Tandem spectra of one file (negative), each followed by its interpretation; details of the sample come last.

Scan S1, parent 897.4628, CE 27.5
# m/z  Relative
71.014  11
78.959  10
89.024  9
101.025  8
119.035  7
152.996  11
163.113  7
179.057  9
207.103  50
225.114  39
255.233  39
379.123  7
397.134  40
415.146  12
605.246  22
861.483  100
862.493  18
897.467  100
Fragments with one fitting formula: 163.113 C11H15O-, 119.035 C4H7O4-, 101.025 C4H5O3-, 89.024 C3H5O3-, 71.014 C3H3O2-.

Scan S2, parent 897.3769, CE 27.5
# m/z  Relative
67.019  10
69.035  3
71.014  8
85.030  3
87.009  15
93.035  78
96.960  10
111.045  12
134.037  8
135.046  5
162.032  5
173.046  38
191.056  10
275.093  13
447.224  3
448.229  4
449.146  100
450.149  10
Fragments with one fitting formula: 111.045 C6H7O2-, 93.035 C6H5O-, 87.009 C3H3O3-, 71.014 C3H3O2-, 67.019 C4H3O-.

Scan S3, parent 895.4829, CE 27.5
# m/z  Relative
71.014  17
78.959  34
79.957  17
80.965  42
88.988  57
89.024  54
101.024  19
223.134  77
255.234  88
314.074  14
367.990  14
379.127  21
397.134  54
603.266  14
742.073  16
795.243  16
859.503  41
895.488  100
Fragments with one fitting formula: 89.024 C3H5O3-, 71.014 C3H3O2-.

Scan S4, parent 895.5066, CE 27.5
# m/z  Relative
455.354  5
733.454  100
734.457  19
Likely formula C47H76O16 ([M-H]-, ion C47H75O16-). Likely class: Prenol lipids. (p = 0.97).
Possible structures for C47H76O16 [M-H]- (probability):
CC1OC(OC2C(OC3CCC4(C)C(CCC5(C)C4CC=C4C6CC(C)(C)CCC6(C(=O)OC6OC(CO)C(O)C(O)C6O)CCC45C)C3(C)C)OCC(O)C2O)C(O)C(O)C1O 0.30
none of these 0.70

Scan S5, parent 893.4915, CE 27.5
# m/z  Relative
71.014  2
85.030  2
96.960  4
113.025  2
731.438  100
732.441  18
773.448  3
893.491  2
Likely formula C47H74O16 ([M-H]-, ion C47H73O16-). Likely class: Prenol lipids. (p = 0.82).

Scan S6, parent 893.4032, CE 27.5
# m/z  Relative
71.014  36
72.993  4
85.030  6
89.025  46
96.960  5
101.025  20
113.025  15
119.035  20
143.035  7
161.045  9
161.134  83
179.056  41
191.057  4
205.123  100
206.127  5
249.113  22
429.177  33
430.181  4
Fragments with one fitting formula: 161.134 C12H17-, 119.035 C4H7O4-, 101.025 C4H5O3-, 89.025 C3H5O3-, 71.014 C3H3O2-.

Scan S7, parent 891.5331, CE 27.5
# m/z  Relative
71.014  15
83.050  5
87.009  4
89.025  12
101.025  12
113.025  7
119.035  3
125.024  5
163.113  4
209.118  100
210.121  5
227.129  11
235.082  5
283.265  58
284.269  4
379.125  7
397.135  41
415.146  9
Fragments with one fitting formula: 113.025 C5H5O3-, 101.025 C4H5O3-, 89.025 C3H5O3-, 83.050 C5H7O-, 71.014 C3H3O2-.

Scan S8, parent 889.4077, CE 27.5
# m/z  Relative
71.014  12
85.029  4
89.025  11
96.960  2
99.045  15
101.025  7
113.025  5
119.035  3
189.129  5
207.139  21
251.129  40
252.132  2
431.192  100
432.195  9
Fragments with one fitting formula: 101.025 C4H5O3-, 99.045 C5H7O2-, 89.025 C3H5O3-, 71.014 C3H3O2-.

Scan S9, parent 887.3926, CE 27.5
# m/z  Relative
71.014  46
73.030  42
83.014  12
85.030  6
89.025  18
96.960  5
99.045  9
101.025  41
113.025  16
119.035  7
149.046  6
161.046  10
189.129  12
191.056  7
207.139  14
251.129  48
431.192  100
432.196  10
Tentative composition C42H63O20-. (p = 0.78).

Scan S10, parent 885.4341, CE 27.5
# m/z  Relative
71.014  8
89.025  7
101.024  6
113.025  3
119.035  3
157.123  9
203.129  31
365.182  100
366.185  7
Fragments with one fitting formula: 157.123 C9H17O2-, 101.024 C4H5O3-, 89.025 C3H5O3-, 71.014 C3H3O2-.

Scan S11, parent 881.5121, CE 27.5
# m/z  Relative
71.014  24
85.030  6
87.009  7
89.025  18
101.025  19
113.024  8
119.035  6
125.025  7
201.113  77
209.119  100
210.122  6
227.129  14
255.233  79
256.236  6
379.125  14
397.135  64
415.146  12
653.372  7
Fragments with one fitting formula: 113.024 C5H5O3-, 101.025 C4H5O3-, 89.025 C3H5O3-, 87.009 C3H3O3-, 71.014 C3H3O2-.

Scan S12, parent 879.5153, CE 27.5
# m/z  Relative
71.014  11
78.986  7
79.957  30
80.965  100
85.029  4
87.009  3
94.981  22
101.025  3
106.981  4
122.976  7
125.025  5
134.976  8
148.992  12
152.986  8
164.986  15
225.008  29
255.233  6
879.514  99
Tentative composition C44H79O15S-. (p = 0.63).

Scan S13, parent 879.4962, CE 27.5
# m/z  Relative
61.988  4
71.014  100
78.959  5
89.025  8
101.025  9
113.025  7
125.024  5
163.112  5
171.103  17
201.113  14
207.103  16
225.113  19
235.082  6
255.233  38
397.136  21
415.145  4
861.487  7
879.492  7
Fragments: 255.233 C16H31O2-, 71.014 C3H3O2-. Likely formula C43H76O18 ([M-H]-, ion C43H75O18-). (p = 0.87).

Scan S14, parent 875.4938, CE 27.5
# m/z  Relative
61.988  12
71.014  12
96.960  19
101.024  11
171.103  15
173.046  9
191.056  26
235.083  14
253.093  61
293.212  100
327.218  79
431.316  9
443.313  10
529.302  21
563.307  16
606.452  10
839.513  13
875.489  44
Assigned ions: 327.218 C18H31O5-, 293.212 C18H29O3-, 253.093 C9H17O8-. Tentative composition C45H76ClO14-. (p = 0.68).

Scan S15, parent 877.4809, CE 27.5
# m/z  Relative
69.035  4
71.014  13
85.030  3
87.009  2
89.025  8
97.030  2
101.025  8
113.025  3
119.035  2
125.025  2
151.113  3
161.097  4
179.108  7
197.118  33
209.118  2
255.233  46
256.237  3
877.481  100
Tentative composition C43H73O18-. (p = 0.59).

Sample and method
Species named by the depositors: Ilex latifolia
Instrument: Q Exactive
Data set: Reference metabolome of Ilex latifolia, several tissues, redundant spectra removed
